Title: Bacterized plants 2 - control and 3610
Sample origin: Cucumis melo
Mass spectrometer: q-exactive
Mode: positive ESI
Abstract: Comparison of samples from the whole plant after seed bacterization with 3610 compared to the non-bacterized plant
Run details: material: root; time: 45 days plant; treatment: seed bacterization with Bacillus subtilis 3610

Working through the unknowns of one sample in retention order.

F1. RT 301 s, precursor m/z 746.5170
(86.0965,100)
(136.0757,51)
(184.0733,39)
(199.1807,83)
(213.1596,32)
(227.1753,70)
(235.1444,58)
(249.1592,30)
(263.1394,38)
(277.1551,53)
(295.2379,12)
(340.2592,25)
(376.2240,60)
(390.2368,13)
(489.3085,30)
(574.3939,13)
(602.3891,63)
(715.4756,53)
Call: Mass differences fit CH5N to 715.4756. Low-mass fragments fit 86.0965 C5H12N+.

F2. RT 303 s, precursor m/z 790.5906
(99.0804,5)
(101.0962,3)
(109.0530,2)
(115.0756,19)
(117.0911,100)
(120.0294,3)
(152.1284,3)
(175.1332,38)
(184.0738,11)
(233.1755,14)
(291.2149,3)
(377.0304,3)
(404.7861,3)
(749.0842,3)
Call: [M+NH4]+ of C39H80O14, probably CC(O)COC(C)COC(C)COC(C)COC(C)COC(C)COC(C)COC(C)COC(C)COC(C)COC(C)COC(C)COC(C)CO. Class: Organooxygen compounds.
Ranked candidates for C39H80O14 [M+NH4]+: CC(O)COC(C)COC(C)COC(C)COC(C)COC(C)COC(C)COC(C)COC(C)COC(C)COC(C)COC(C)COC(C)CO 0.75; something else 0.25
Peak assignments: 99.0804 C6H11O+; 115.0756 C6H11O2+; 117.0911 C6H13O2+; 175.1332 C9H19O3+; 184.0738 C9H12O4+•; 233.1755 C12H25O4+

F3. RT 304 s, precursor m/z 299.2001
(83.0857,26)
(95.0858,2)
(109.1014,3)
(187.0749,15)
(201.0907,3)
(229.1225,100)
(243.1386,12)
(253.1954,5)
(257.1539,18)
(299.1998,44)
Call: Likely formula C20H26O2 ([M+H]+, ion C20H27O2+).
Ranked candidates for C20H26O2 [M+H]+: CC(C)=CCCc1c(C)ccc2cc(C(C)C)c(O)c(O)c12 0.21; Cc1ccc2cc(C(C)C)c(O)c3c2c1CCCC(C)(C)O3 0.18; Cc1c2c(cc3cc(C(C)C)c(O)c(O)c13)C(C)(C)CCC2 0.07; CC(C)c1cc2c(c3c1OCO3)C1(C)CCCC(C)(C)C1=C2 0.05; CC(C)c1c(O)ccc2c1C(=O)C=C1C(C)(C)CCCC12C 0.04; something else 0.45
Peak assignments: 83.0857 C6H11+; 187.0749 C12H11O2+ loss of C8H16; 229.1225 C15H17O2+ loss of C5H10; 243.1386 C16H19O2+ loss of C4H8; 253.1954 C19H25+ loss of CH2O2; 257.1539 C17H21O2+ loss of C3H6; 299.1998 C20H27O2+ precursor

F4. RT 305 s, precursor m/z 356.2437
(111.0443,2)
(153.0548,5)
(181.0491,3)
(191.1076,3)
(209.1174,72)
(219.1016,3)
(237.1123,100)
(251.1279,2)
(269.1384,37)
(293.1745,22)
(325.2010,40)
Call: Mass differences fit CH5N to 325.2010. Candidate ion formulas, none certain: C19H34NO5+ (score 0.53, explains 70%). Assuming C19H34NO5+: main product ions: 325.2010 C18H29O5+, 293.1745 C17H25O4+, 269.1384 C14H21O5+, 209.1174 C12H17O3+, 153.0548 C8H9O3+.

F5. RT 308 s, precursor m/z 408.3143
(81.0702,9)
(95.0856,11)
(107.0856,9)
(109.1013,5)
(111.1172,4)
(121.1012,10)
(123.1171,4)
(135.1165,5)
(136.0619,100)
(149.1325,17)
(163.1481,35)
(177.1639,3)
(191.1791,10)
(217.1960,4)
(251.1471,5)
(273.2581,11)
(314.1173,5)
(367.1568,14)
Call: Likely formula C25H37N5 ([M+H]+, ion C25H38N5+).
Ranked candidates for C25H37N5 [M+H]+: C=C1CCC2C(C)(C)CCCC2(C)C1CCC(C)=CCn1cnc2ncnc(N)c21 (in silico) 0.07; CC(C)=CCCC(C)=CCCC(C)=CCCC(C)=CCn1cnc2ncnc(N)c21 0.05; CC(=CCn1cnc2ncnc(N)c21)CCC1(C)C(C)CCC2(C)C(C)=CCCC21 (in silico) 0.04; CC(=CCn1cnc2ncnc(N)c21)CCC1(C)C2=CCCC(C)(C)C2CCC1C (in silico) 0.03; something else 0.81
Peak assignments: 81.0702 C6H9+; 95.0856 C7H11+; 107.0856 C8H11+; 109.1013 C8H13+; 121.1012 C9H13+; 135.1165 C10H15+; 136.0619 C5H6N5+; 149.1325 C11H17+; 163.1481 C12H19+; 191.1791 C14H23+; 217.1960 C16H25+ loss of C9H13N5; 273.2581 C20H33+ loss of C5H5N5

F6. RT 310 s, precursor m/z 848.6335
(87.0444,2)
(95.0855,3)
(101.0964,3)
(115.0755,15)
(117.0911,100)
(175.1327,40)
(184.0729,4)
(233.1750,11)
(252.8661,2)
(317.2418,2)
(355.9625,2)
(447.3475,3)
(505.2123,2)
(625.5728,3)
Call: [M+NH4]+ of C42H86O15, probably CC(O)COC(C)COC(C)COC(C)COC(C)COC(C)COC(C)COC(C)COC(C)COC(C)COC(C)COC(C)COC(C)COC(C)CO. Class: Organooxygen compounds.
Ranked candidates for C42H86O15 [M+NH4]+: CC(O)COC(C)COC(C)COC(C)COC(C)COC(C)COC(C)COC(C)COC(C)COC(C)COC(C)COC(C)COC(C)COC(C)CO 0.77; something else 0.23
Peak assignments: 115.0755 C6H11O2+; 117.0911 C6H13O2+; 175.1327 C9H19O3+; 233.1750 C12H25O4+

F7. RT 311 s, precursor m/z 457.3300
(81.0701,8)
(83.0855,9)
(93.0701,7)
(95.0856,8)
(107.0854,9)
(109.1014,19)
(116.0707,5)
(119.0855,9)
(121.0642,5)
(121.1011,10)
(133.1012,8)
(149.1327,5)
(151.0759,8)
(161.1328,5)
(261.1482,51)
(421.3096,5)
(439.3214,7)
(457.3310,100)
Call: Low-mass fragments fit 161.1328 C12H17+, 149.1327 C11H17+, 133.1012 C10H13+, 121.1011 C9H13+, 119.0855 C9H11+, 116.0707 C5H10NO2+, 109.1014 C8H13+, 107.0854 C8H11+, 95.0856 C7H11+, 93.0701 C7H9+, 83.0855 C6H11+, 81.0701 C6H9+.

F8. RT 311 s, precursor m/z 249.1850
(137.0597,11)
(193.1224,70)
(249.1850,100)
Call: [M+H]+ of C16H24O2, probably 3',5'-Bis(tert-butyl)-4'-hydroxyacetophenone, CC(=O)c1cc(C(C)(C)C)c(O)c(C(C)(C)C)c1.
Ranked candidates for C16H24O2 [M+H]+: 3',5'-Bis(tert-butyl)-4'-hydroxyacetophenone, CC(=O)c1cc(C(C)(C)C)c(O)c(C(C)(C)C)c1 0.86; 1-(3,5-dibutyl-4-hydroxyphenyl)ethanone, CCCCc1cc(C(C)=O)cc(CCCC)c1O 0.04; something else 0.10
Peak assignments: 137.0597 C8H9O2+ loss of C8H16; 193.1224 C12H17O2+ loss of C4H8; 249.1850 C16H25O2+ precursor

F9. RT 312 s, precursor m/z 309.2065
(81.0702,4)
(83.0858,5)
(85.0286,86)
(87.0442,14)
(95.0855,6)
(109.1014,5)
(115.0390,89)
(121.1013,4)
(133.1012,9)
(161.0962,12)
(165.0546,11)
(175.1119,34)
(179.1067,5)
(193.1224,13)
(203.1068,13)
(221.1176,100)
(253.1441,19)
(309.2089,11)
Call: Likely formula C18H28O4 ([M+H]+, ion C18H29O4+).
Peak assignments: 83.0858 C6H11+; 85.0286 C4H5O2+; 87.0442 C4H7O2+; 95.0855 C7H11+; 109.1014 C8H13+; 115.0390 C5H7O3+ loss of C13H22O; 133.1012 C10H13+ loss of C8H16O4; 161.0962 C11H13O+ loss of C7H16O3; 165.0546 C9H9O3+ loss of C9H20O; 175.1119 C12H15O+ loss of C6H14O3; 179.1067 C11H15O2+ loss of C7H14O2; 193.1224 C12H17O2+ loss of C6H12O2; 221.1176 C13H17O3+ loss of C5H12O; 253.1441 C14H21O4+ loss of C4H8; 309.2089 C18H29O4+ precursor

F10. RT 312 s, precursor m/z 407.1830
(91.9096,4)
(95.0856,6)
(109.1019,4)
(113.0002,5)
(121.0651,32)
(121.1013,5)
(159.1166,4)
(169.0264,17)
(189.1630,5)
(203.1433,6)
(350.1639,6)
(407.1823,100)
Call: Low-mass fragments fit 159.1166 C12H15+, 121.1013 C9H13+, 121.0651 C8H9O+, 109.1019 C8H13+, 95.0856 C7H11+. Candidate ion formulas, none certain: C23H28NaO5+ (score 0.14, explains 85%).

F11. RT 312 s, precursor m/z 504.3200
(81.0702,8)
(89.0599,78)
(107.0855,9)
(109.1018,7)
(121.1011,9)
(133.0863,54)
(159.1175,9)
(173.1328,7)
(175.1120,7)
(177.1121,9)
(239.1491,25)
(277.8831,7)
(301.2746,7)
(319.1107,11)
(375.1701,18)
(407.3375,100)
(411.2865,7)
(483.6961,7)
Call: [M+NH4]+ of C22H46O9S; probably C12-alkyl-5-ethoxy-sulfate, CCCCCCCCCCCCOCCOCCOCCOCCOCCOS(=O)(=O)O or a near isomer. Class: Organic sulfuric acids and derivatives.
Ranked candidates for C22H46O9S [M+NH4]+: C12-alkyl-5-ethoxy-sulfate, CCCCCCCCCCCCOCCOCCOCCOCCOCCOS(=O)(=O)O 0.71; something else 0.29
Peak assignments: 81.0702 C6H9+; 89.0599 C4H9O2+; 107.0855 C8H11+; 109.1018 C8H13+; 121.1011 C9H13+; 133.0863 C6H13O3+; 159.1175 C12H15+; 173.1328 C13H17+; 175.1120 C12H15O+; 177.1121 C8H17O4+; 239.1491 C10H23O6+; 301.2746 C18H37O3+; 375.1701 C14H31O9S+ loss of C8H19N; 407.3375 C22H47O6+ loss of H3NO3S

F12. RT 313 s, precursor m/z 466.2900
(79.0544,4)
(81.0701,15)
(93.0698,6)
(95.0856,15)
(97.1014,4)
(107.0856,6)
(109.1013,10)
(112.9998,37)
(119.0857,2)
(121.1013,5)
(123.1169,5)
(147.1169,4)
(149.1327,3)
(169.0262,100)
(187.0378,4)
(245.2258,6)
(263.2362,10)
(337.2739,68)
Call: [M+NH4]+ of C22H41O7P; a weak lead is CCCCCC=CCC=CCCCCCCCC(=O)OCC(O)COP(=O)(O)OC or something close to it. Class: Glycerophospholipids.
Ranked candidates for C22H41O7P [M+NH4]+: CCCCCC=CCC=CCCCCCCCC(=O)OCC(O)COP(=O)(O)OC 0.52; CCCCCC=CCC=CCCCCCCCC(=O)OC(CO)COP(=O)(O)OC (in silico) 0.04; something else 0.44
Peak assignments: 81.0701 C6H9+; 93.0698 C7H9+; 95.0856 C7H11+; 97.1014 C7H13+; 107.0856 C8H11+; 109.1013 C8H13+; 112.9998 CH6O4P+; 121.1013 C9H13+; 123.1169 C9H15+; 147.1169 C11H15+; 169.0262 C4H10O5P+; 245.2258 C18H29+; 263.2362 C18H31O+; 337.2739 C21H37O3+ loss of CH8NO4P

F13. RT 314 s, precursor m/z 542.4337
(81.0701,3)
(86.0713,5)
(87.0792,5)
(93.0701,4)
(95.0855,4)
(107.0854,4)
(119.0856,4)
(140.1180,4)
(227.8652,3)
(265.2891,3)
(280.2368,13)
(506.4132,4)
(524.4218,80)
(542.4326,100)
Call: Mass differences fit H2O to 524.4218. Low-mass fragments fit 140.1180 C7H14N3+, 119.0856 C9H11+, 95.0855 C7H11+, 86.0713 C3H8N3+. Candidate ion formulas, none certain: C33H56N3O3+ (score 0.18, explains 85%).

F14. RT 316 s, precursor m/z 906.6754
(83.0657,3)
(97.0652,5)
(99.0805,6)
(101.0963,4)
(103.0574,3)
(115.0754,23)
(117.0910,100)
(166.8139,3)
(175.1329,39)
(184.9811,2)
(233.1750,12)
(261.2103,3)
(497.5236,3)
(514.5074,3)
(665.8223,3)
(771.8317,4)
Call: [M+NH4]+ of C45H92O16, probably CC(O)COC(C)COC(C)COC(C)COC(C)COC(C)COC(C)COC(C)COC(C)COC(C)COC(C)COC(C)COC(C)COC(C)COC(C)CO. Class: Organooxygen compounds.
Ranked candidates for C45H92O16 [M+NH4]+: CC(O)COC(C)COC(C)COC(C)COC(C)COC(C)COC(C)COC(C)COC(C)COC(C)COC(C)COC(C)COC(C)COC(C)COC(C)CO 0.76; something else 0.24
Peak assignments: 97.0652 C6H9O+; 99.0805 C6H11O+; 101.0963 C6H13O+; 115.0754 C6H11O2+; 117.0910 C6H13O2+; 175.1329 C9H19O3+; 233.1750 C12H25O4+

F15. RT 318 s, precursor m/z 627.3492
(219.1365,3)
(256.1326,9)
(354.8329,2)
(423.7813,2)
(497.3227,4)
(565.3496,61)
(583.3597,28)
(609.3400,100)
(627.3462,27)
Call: Mass differences fit H2O to 609.3400, CO2 to 583.3597. Candidate ion formulas, none certain: C31H51N2O11+ (score 0.73, explains 74%). If right, neutral C31H50N2O11, [M+H]+. Assuming C31H51N2O11+: fragment formulas: 609.3400 C31H49N2O10+, 583.3597 C30H51N2O9+, 565.3496 C30H49N2O8+, 256.1326 C16H18NO2+.

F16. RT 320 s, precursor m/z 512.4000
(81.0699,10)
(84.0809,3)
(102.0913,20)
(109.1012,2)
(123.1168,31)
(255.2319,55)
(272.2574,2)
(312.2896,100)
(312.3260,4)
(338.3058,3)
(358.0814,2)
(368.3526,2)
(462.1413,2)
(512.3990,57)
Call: Low-mass fragments fit 123.1168 C9H15+, 81.0699 C6H9+.

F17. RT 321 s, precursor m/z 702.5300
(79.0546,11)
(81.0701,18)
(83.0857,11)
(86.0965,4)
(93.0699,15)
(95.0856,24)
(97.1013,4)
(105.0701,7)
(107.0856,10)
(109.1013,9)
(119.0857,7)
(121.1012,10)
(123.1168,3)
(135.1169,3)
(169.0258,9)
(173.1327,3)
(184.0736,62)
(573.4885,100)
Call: Mass differences fit C5H7NO3 to 573.4885. Low-mass fragments fit 121.1012 C9H13+, 119.0857 C9H11+, 109.1013 C8H13+, 107.0856 C8H11+, 105.0701 C8H9+, 95.0856 C7H11+, 93.0699 C7H9+, 83.0857 C6H11+, 81.0701 C6H9+, 79.0546 C6H7+.

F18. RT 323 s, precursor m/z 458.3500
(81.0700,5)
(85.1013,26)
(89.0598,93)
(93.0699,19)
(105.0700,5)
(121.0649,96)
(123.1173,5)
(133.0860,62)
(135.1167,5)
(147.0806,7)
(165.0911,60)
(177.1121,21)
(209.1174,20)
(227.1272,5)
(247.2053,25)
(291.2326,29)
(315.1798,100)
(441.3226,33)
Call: [M+NH4]+ of C25H44O6; a weak lead is CCCCCCCCCc1ccc(OCCOCCOCCOCCOCCO)cc1 or something close to it. Class: Benzene and substituted derivatives.
Ranked candidates for C25H44O6 [M+NH4]+: CCCCCCC(C)(C)c1ccc(OCCOCCOCCOCCOCCO)cc1 0.28; CCCCCCCCCc1ccc(OCCOCCOCCOCCOCCO)cc1 0.14; something else 0.58
Peak assignments: 81.0700 C6H9+; 85.1013 C6H13+; 93.0699 C7H9+; 105.0700 C8H9+; 121.0649 C8H9O+; 123.1173 C9H15+; 135.1167 C10H15+; 147.0806 C10H11O+; 165.0911 C10H13O2+; 209.1174 C12H17O3+; 227.1272 C12H19O4+; 247.2053 C17H27O+; 315.1798 C16H27O6+ loss of C9H21N; 441.3226 C25H45O6+ loss of NH3

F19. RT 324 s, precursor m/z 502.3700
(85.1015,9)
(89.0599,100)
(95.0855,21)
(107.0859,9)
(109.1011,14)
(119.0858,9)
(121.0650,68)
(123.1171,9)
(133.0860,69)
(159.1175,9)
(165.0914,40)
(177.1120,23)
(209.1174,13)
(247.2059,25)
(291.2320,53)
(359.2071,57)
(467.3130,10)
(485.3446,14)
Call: Mass differences fit NH3 to 485.3446. Low-mass fragments fit 159.1175 C12H15+, 133.0860 C6H13O3+, 123.1171 C9H15+, 121.0650 C8H9O+, 119.0858 C9H11+, 109.1011 C8H13+, 107.0859 C8H11+, 95.0855 C7H11+, 89.0599 C4H9O2+, 85.1015 C6H13+. Often a marker: 133.0860 (polyethylene glycol unit), 89.0599 (polyethylene glycol unit); isomers are possible.

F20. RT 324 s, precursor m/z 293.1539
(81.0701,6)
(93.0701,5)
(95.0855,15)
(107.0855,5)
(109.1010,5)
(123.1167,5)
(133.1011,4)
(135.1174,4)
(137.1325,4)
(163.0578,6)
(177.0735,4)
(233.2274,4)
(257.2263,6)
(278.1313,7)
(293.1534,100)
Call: Best ion formula, uncertain: C20H21O2+. Another ion of the same compound would help confirm this.
Peak assignments: 81.0701 C6H9+; 93.0701 C7H9+; 95.0855 C7H11+ loss of C13H10O2; 107.0855 C8H11+ loss of C12H10O2; 109.1010 C8H13+ loss of C12H8O2; 123.1167 C9H15+ loss of C11H6O2; 133.1011 C10H13+ loss of C10H8O2; 135.1174 C10H15+ loss of C10H6O2; 278.1313 C19H18O2+•; 293.1534 C20H21O2+ precursor

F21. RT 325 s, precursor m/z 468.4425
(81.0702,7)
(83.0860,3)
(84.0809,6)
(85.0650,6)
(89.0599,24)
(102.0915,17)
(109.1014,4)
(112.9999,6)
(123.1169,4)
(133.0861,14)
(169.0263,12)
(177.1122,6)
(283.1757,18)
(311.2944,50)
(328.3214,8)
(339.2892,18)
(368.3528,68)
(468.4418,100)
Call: [M+H]+ of C29H57NO3; a weak lead is CCCCCCCCCCCCCCCCCC(=O)OCCN1C(C)(C)CC(O)CC1(C)C or something close to it.
Ranked candidates for C29H57NO3 [M+H]+: CCCCCCCCCCCCCCCCCC(=O)OCCN1C(C)(C)CC(O)CC1(C)C 0.53; something else 0.47
Peak assignments: 81.0702 C6H9+; 83.0860 C6H11+; 84.0809 C5H10N+; 85.0650 C5H9O+; 102.0915 C5H12NO+; 109.1014 C8H13+; 123.1169 C9H15+; 311.2944 C20H39O2+ loss of C9H19NO; 328.3214 C20H42NO2+ loss of C9H16O; 339.2892 C21H39O3+ loss of C8H19N; 368.3528 C23H46NO2+ loss of C6H12O; 468.4418 C29H58NO3+ precursor

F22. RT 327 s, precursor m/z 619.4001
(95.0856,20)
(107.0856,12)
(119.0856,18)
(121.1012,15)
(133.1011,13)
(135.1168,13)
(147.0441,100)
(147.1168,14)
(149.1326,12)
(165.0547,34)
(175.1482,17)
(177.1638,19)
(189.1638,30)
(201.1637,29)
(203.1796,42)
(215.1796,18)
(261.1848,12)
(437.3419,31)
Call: [M+H]+ of C39H54O6; a weak lead is 3-O-cis-Coumaroylmaslinic acid, CC1(C)CCC2(C(=O)O)CCC3(C)C(=CCC4C5(C)CC(O)C(OC(=O)C=Cc6ccc(O)cc6)C(C)(C)C5CCC43C)C2C1 or something close to it. Class: Prenol lipids.
Ranked candidates for C39H54O6 [M+H]+: 3-O-cis-Coumaroylmaslinic acid, CC1(C)CCC2(C(=O)O)CCC3(C)C(=CCC4C5(C)CC(O)C(OC(=O)C=Cc6ccc(O)cc6)C(C)(C)C5CCC43C)C2C1 0.17; CC1CCC2(C(=O)O)CCC3(C)C(=CCC4C5(C)CC(O)C(OC(=O)C=Cc6ccc(O)cc6)C(C)(C)C5CCC43C)C2C1C 0.09; something else 0.74
Peak assignments: 95.0856 C7H11+; 107.0856 C8H11+; 119.0856 C9H11+; 121.1012 C9H13+; 133.1011 C10H13+; 135.1168 C10H15+; 147.0441 C9H7O2+; 147.1168 C11H15+; 149.1326 C11H17+; 165.0547 C9H9O3+; 175.1482 C13H19+; 177.1638 C13H21+; 189.1638 C14H21+; 201.1637 C15H21+; 203.1796 C15H23+; 215.1796 C16H23+; 261.1848 C17H25O2+; 437.3419 C30H45O2+ loss of C9H10O4

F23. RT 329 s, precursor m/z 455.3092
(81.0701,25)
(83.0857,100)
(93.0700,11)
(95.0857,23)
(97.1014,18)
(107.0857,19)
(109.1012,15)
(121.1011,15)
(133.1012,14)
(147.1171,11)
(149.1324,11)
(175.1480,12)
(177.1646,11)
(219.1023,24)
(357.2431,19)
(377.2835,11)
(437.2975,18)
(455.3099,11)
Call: Mass differences fit H2O to 437.2975. Low-mass fragments fit 149.1324 C11H17+, 147.1171 C11H15+, 133.1012 C10H13+, 121.1011 C9H13+, 109.1012 C8H13+, 107.0857 C8H11+, 97.1014 C7H13+, 95.0857 C7H11+, 93.0700 C7H9+, 83.0857 C6H11+, 81.0701 C6H9+.

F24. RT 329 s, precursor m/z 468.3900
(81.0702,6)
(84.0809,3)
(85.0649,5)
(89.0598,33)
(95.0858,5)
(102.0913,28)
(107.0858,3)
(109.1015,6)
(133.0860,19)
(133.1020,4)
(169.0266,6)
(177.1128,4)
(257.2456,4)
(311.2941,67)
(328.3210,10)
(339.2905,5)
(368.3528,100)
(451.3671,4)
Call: Ion formula C24H54NO7+; adduct and structure open. Class: Organooxygen compounds. This scan alone may not settle the call.
Peak assignments: 81.0702 C6H9+; 85.0649 C5H9O+; 95.0858 C7H11+; 109.1015 C8H13+; 339.2905 C21H39O3+ loss of C3H15NO4; 368.3528 C23H46NO2+ loss of CH8O5

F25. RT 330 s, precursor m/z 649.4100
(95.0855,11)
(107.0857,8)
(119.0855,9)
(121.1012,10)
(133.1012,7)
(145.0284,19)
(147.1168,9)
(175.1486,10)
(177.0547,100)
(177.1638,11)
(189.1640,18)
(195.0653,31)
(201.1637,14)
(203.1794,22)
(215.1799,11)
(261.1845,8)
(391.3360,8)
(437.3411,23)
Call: [M+H]+ of C40H56O7; a weak lead is Eucalyptolic acid, COc1cc(C=CC(=O)OC2C(O)CC3(C)C(CCC4(C)C3CC=C3C5CC(C)(C)CCC5(C(=O)O)CCC34C)C2(C)C)ccc1O or something close to it. Class: Prenol lipids.
Peak assignments: 95.0855 C7H11+; 107.0857 C8H11+; 119.0855 C9H11+; 121.1012 C9H13+; 133.1012 C10H13+; 145.0284 C9H5O2+; 147.1168 C11H15+; 175.1486 C13H19+; 177.0547 C10H9O3+; 177.1638 C13H21+; 189.1640 C14H21+; 195.0653 C10H11O4+; 201.1637 C15H21+; 203.1794 C15H23+; 215.1799 C16H23+; 261.1845 C17H25O2+; 391.3360 C29H43+; 437.3411 C30H45O2+
